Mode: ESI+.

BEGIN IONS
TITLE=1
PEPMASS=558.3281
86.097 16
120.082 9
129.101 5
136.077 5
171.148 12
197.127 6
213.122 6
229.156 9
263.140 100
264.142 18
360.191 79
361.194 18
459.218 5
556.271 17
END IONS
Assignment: Likely formula C29H43N5O6 ([M+H]+, ion C29H44N5O6+). Estimated probability 0.88. Observed at 163 s.
Chance of each structure for C29H43N5O6 [M+H]+: CC(C)C(N)C(=O)NC(C(=O)N1CCCC1C(=O)N1CCCC1C(=O)NC(Cc1ccccc1)C(=O)O)C(C)C: 62% | none of these: 38%
Assigned peaks: 86.097 = C5H12N+ | 120.082 = C8H10N+ | 136.077 = C8H10NO+ | 229.156 = C11H21N2O3+ | 263.140 = C14H19N2O3+ | 360.191 = C19H26N3O4+

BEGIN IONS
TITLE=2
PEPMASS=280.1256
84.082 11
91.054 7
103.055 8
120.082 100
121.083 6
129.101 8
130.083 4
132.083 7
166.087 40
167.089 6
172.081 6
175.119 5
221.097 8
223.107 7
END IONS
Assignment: Small ions: 120.082 C8H10N+, 91.054 C7H7+. Observed at 122 s.

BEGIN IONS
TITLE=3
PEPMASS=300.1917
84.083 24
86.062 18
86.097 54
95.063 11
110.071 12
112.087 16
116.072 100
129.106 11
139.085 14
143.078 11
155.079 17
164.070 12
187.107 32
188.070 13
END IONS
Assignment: Likely formula C14H25N3O4 ([M+H]+, ion C14H26N3O4+). Much of the strong signal is not assigned to this ion. Observed at 124 s.

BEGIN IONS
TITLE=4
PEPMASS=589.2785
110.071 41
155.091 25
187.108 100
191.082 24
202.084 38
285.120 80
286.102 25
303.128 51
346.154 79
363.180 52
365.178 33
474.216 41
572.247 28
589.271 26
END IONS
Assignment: Small ions: 110.071 C5H8N3+. Observed at 131 s.

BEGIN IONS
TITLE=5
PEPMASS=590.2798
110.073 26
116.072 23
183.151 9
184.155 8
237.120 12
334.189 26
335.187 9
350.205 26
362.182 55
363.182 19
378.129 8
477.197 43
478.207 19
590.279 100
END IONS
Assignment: Ion formula probably C26H41N5NaO9+. Another ion of the same compound would help confirm this. Estimated probability 0.72. Observed at 166 s.
Assigned peaks: 184.155 = C6H19N5Na+ | 237.120 = C7H17N4O5+ | 335.187 = C19H27O5+ | 590.279 = C26H41N5NaO9+ (precursor)

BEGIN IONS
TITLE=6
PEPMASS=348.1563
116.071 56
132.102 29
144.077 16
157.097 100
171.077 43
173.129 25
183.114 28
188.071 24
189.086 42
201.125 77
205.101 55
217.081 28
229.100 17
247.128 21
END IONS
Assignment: Likely formula C17H21N3O5 ([M+H]+, ion C17H22N3O5+). This scan alone may not settle the call. Estimated probability 0.71. Observed at 123 s.
Assigned peaks: 116.071 = C5H10NO2+ | 132.102 = C6H14NO2+ | 144.077 = C5H10N3O2+ | 157.097 = C7H13N2O2+ | 171.077 = C7H11N2O3+ | 173.129 = C8H17N2O2+ | 183.114 = C9H15N2O2+ | 188.071 = C11H10NO2+ | 189.086 = C7H13N2O4+ | 205.101 = C16H13+

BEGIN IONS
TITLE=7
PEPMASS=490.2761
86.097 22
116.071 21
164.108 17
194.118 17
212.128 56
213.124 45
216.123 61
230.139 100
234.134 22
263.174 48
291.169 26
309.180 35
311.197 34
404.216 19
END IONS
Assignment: Likely formula C22H39N3O9 ([M+H]+, ion C22H40N3O9+). Estimated probability 0.85. Observed at 145 s.
Assigned peaks: 86.097 = C5H12N+ | 116.071 = C5H10NO2+ | 164.108 = C10H14NO+ | 194.118 = C11H16NO2+ | 212.128 = C11H18NO3+ | 213.124 = C10H17N2O3+ | 216.123 = C10H18NO4+ | 230.139 = C11H20NO4+ | 234.134 = C10H20NO5+ | 311.197 = C16H27N2O4+ | 404.216 = C18H32N2O8+•

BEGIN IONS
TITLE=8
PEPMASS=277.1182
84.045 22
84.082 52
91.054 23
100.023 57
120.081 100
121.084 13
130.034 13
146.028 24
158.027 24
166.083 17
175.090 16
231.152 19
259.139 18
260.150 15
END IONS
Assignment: Likely formula C14H16N2O4 ([M+H]+, ion C14H17N2O4+). Observed at 131 s.

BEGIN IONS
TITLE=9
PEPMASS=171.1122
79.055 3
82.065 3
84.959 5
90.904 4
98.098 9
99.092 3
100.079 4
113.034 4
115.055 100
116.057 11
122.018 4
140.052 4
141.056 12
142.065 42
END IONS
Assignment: Ion formula probably C8H15N2O2+. Much of the strong signal is not assigned to this ion. Observed at 123 s.

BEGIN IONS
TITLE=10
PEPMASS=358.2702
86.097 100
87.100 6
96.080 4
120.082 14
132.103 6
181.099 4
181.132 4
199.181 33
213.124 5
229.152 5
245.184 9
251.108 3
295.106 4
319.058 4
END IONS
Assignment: [M+H]+ of C18H35N3O4; a weak lead is Leu-leu-leu, CC(C)CC(N)C(=O)NC(CC(C)C)C(=O)NC(CC(C)C)C(=O)O or something close to it. Estimated probability 0.51. Observed at 163 s.
Chance of each structure for C18H35N3O4 [M+H]+: Leu-leu-leu, CC(C)CC(N)C(=O)NC(CC(C)C)C(=O)NC(CC(C)C)C(=O)O: 19% | Ile-Ile-Ile, CCC(C)C(N)C(=O)NC(C(=O)NC(C(=O)O)C(C)CC)C(C)CC: 5% | none of these: 76%
Assigned peaks: 86.097 = C5H12N+ | 96.080 = C6H10N+ | 120.082 = C8H10N+ | 132.103 = C6H14NO2+ | 199.181 = C11H23N2O+ | 213.124 = C10H17N2O3+

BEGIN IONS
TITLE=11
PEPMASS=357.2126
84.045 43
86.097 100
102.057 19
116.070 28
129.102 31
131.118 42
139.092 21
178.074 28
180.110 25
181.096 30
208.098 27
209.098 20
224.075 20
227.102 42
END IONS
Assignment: Likely formula C16H28N4O5 ([M+H]+, ion C16H29N4O5+). This scan alone may not settle the call. Estimated probability 0.86. Observed at 121 s.
Assigned peaks: 84.045 = C4H6NO+ | 86.097 = C5H12N+ | 131.118 = C6H15N2O+ | 178.074 = C9H10N2O2+• | 208.098 = C11H14NO3+

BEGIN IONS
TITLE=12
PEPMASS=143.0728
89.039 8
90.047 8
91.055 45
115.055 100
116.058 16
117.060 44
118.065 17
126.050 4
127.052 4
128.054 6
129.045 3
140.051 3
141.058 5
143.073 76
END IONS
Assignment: Small ions: 115.055 C9H7+, 91.055 C7H7+, 89.039 C7H5+. Observed at 121 s.

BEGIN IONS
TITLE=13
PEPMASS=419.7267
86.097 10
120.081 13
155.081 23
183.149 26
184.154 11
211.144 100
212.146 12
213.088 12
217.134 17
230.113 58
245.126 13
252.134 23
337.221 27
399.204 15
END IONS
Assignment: Small ions: 120.081 C8H10N+, 86.097 C5H12N+. Observed at 159 s.

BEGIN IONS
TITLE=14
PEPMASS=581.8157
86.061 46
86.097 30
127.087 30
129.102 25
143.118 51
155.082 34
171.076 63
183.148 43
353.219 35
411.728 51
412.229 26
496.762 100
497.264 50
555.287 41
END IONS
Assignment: Small ions: 86.097 C5H12N+, 86.061 C4H8NO+. Observed at 142 s.

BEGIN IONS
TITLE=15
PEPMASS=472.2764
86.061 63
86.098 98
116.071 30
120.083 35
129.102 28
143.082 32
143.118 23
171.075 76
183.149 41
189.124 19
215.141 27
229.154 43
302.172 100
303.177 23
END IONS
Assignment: Likely formula C21H37N5O7 ([M+H]+, ion C21H38N5O7+). This scan alone may not settle the call. Estimated probability 0.87. Observed at 155 s.
Assigned peaks: 86.061 = C4H8NO+ | 116.071 = C5H10NO2+ | 129.102 = C6H13N2O+ | 143.082 = C6H11N2O2+ | 143.118 = C7H15N2O+ | 171.075 = C5H9N5O2+• | 183.149 = C10H19N2O+ | 189.124 = C8H17N2O3+ | 215.141 = C13H17N3+• | 302.172 = C13H24N3O5+

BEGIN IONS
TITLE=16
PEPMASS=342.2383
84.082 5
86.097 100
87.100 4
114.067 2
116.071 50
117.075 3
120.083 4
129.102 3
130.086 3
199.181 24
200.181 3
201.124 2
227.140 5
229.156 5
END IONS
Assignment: [M+H]+ of C17H31N3O4; a weak lead is Ile-Ile-Pro, CCC(C)C(N)C(=O)NC(C(=O)N1CCCC1C(=O)O)C(C)CC or something close to it. Estimated probability 0.52. Observed at 149 s.
Chance of each structure for C17H31N3O4 [M+H]+: Ile-Ile-Pro, CCC(C)C(N)C(=O)NC(C(=O)N1CCCC1C(=O)O)C(C)CC: 17% | Ile-Leu-Pro, CCC(C)C(N)C(=O)NC(CC(C)C)C(=O)N1CCCC1C(=O)O: 8% | Leu-Ile-Pro, CCC(C)C(NC(=O)C(N)CC(C)C)C(=O)N1CCCC1C(=O)O: 5% | Leu-Leu-Pro, CC(C)CC(N)C(=O)NC(CC(C)C)C(=O)N1CCCC1C(=O)O: 5% | none of these: 65%
Assigned peaks: 84.082 = C5H10N+ | 86.097 = C5H12N+ | 116.071 = C5H10NO2+ | 199.181 = C11H23N2O+ | 227.140 = C11H19N2O3+ | 229.156 = C11H21N2O3+

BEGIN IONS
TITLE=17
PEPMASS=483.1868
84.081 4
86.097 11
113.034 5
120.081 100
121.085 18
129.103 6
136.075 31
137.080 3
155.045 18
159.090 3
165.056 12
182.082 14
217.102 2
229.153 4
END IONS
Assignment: Small ions: 155.045 C6H7N2O3+, 129.103 C6H13N2O+, 120.081 C8H10N+, 86.097 C5H12N+. Observed at 160 s.

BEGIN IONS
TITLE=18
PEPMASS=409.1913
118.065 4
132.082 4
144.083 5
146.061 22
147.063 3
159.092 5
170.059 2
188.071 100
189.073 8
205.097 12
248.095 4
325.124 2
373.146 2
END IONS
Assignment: Ion formula probably C22H30KN2O3+. This scan alone may not settle the call. Estimated probability 0.63. Observed at 121 s.
Assigned peaks: 132.082 = C9H10N+ | 146.061 = C9H8NO+ | 159.092 = C10H11N2+ | 188.071 = C11H10NO2+ | 205.097 = C11H13N2O2+

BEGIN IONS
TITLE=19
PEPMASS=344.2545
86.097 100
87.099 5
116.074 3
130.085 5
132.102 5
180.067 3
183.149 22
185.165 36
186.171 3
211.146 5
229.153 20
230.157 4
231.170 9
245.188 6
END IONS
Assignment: [M+H]+ of C17H33N3O4; a weak lead is Leu-Val-Ile, CCC(C)C(NC(=O)C(NC(=O)C(N)CC(C)C)C(C)C)C(=O)O or something close to it. Estimated probability 0.51. Observed at 157 s.
Assigned peaks: 86.097 = C5H12N+ | 132.102 = C6H14NO2+ | 183.149 = C10H19N2O+ | 185.165 = C10H21N2O+ | 245.188 = C12H25N2O3+ (loss of C5H9NO)

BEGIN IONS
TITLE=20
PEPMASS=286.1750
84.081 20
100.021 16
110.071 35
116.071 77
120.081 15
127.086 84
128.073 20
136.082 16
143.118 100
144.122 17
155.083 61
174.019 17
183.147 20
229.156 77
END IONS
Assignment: Likely formula C13H23N3O4 ([M+H]+, ion C13H24N3O4+). This scan alone may not settle the call. Estimated probability 0.81. Observed at 123 s.
Chance of each structure for C13H23N3O4 [M+H]+: Gly-Pro-Ile, CCC(C)C(NC(=O)C1CCCN1C(=O)CN)C(=O)O: 12% | Gly-Pro-Leu, CC(C)CC(NC(=O)C1CCCN1C(=O)CN)C(=O)O: 8% | none of these: 80%
Assigned peaks: 84.081 = C5H10N+ | 110.071 = C5H8N3+ | 116.071 = C5H10NO2+ | 120.081 = C8H10N+ | 127.086 = C6H11N2O+ | 143.118 = C7H15N2O+ | 229.156 = C11H21N2O3+ (loss of C2H3NO)

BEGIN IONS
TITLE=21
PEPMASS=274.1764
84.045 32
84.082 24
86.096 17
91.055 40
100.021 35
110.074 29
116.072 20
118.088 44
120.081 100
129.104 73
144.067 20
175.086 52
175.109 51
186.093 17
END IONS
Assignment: Small ions: 144.067 C6H10NO3+, 120.081 C8H10N+, 86.096 C5H12N+, 84.045 C4H6NO+. Observed at 133 s.

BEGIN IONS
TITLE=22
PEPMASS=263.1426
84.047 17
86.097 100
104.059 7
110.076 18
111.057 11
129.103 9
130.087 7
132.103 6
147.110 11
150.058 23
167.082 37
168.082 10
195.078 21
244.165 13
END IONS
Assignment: [M+H]+ of C11H22N2O3S; a weak lead is H-Ile-Met-OH, CCC(C)C(N)C(=O)NC(CCSC)C(=O)O or something close to it. Likely class: Carboxylic acids and derivatives. Estimated probability 0.58. Observed at 130 s.
Chance of each structure for C11H22N2O3S [M+H]+: H-Ile-Met-OH, CCC(C)C(N)C(=O)NC(CCSC)C(=O)O: 34% | Leu-met, CSCCC(NC(=O)C(N)CC(C)C)C(=O)O: 4% | none of these: 62%
Assigned peaks: 86.097 = C5H12N+ | 129.103 = C6H13N2O+ | 130.087 = C6H12NO2+ | 132.103 = C6H14NO2+ | 150.058 = C5H12NO2S+ | 167.082 = C8H11N2O2+ (loss of C3H12OS)

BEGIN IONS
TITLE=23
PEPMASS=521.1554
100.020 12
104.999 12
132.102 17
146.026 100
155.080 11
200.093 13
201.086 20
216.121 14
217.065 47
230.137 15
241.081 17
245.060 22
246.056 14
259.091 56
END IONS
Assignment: Not annotated. Observed at 123 s.

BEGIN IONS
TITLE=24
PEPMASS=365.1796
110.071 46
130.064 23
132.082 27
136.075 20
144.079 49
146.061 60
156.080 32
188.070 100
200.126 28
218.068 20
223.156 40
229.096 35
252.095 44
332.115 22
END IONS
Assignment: Small ions: 156.080 C11H10N+, 132.082 C9H10N+. Observed at 128 s.

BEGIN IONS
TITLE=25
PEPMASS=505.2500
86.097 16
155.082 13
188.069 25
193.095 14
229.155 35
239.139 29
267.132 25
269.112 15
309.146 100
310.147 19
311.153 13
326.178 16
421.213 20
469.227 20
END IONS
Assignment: Ion formula probably C21H37N4O10+. This scan alone may not settle the call. Estimated probability 0.64. Observed at 124 s.
Assigned peaks: 86.097 = C5H12N+ | 155.082 = C7H11N2O2+ | 229.155 = C11H21N2O3+ | 239.139 = C12H19N2O3+ | 309.146 = C15H21N2O5+

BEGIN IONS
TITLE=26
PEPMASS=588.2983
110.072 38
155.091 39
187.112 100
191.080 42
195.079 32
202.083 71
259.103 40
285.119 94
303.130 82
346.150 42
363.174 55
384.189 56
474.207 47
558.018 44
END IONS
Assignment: Likely formula C24H41N7O10 ([M+H]+, ion C24H42N7O10+). This scan alone may not settle the call. Estimated probability 0.84. Observed at 126 s.
Assigned peaks: 110.072 = C5H8N3+ | 187.112 = C13H15O+ | 195.079 = C12H9N3+• | 202.083 = C7H12N3O4+ | 259.103 = C8H19O9+ | 363.174 = C10H27N4O10+ | 474.207 = C20H32N3O10+

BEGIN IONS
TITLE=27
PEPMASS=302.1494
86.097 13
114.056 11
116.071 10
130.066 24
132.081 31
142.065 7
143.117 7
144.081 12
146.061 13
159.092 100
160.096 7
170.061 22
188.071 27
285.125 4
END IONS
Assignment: Likely trp-pro, NC(Cc1c[nH]c2ccccc12)C(=O)N1CCCC1C(=O)O or a close isomer (C16H19N3O3, [M+H]+). Estimated probability 0.77. Observed at 149 s.
Chance of each structure for C16H19N3O3 [M+H]+: trp-pro, NC(Cc1c[nH]c2ccccc12)C(=O)N1CCCC1C(=O)O: 77% | none of these: 23%
Assigned peaks: 86.097 = C5H12N+ | 114.056 = C5H8NO2+ | 116.071 = C5H10NO2+ | 130.066 = C9H8N+ | 132.081 = C9H10N+ | 142.065 = C10H8N+ | 143.117 = C7H15N2O+ | 144.081 = C10H10N+ | 146.061 = C9H8NO+ | 159.092 = C10H11N2+ | 170.061 = C11H8NO+ | 188.071 = C11H10NO2+ | 285.125 = C16H17N2O3+ (loss of NH3)

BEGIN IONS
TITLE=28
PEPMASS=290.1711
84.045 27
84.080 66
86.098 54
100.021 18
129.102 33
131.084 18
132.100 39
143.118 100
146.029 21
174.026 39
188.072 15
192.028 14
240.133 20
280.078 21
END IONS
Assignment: Likely formula C12H23N3O5 ([M+H]+, ion C12H24N3O5+). Observed at 122 s.

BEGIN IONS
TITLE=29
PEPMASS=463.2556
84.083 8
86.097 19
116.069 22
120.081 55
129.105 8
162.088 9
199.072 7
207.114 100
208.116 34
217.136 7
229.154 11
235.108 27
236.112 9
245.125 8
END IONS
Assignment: Ion formula probably C23H35N4O6+. Estimated probability 0.79. Observed at 165 s.
Chance of each structure for C23H34N4O6 [M+H]+: CCC(C)C(NC(=O)C(Cc1ccccc1)NC(=O)C(N)CO)C(=O)N1CCCC1C(=O)O (in silico): 4% | CC(C)CC(NC(=O)C(Cc1ccccc1)NC(=O)C(N)CO)C(=O)N1CCCC1C(=O)O (in silico): 3% | CC(C)CC(NC(=O)C(CO)NC(=O)C(N)Cc1ccccc1)C(=O)N1CCCC1C(=O)O (in silico): 3% | none of these: 90%
Assigned peaks: 86.097 = C5H12N+ | 120.081 = C8H10N+ | 162.088 = C5H12N3O3+ | 199.072 = C8H11N2O4+ | 207.114 = C11H15N2O2+ | 229.154 = C11H21N2O3+ | 235.108 = C12H15N2O3+ | 245.125 = C9H17N4O4+

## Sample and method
Species: Treponema denticola
Mass spectrometer: maXis
Method: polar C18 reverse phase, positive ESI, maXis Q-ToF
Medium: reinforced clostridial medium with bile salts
Extract: methanol
Material: bacterial culture
Strain: Treponema denticola AL_2
Time: 72 h anaerobic incubation
Dataset: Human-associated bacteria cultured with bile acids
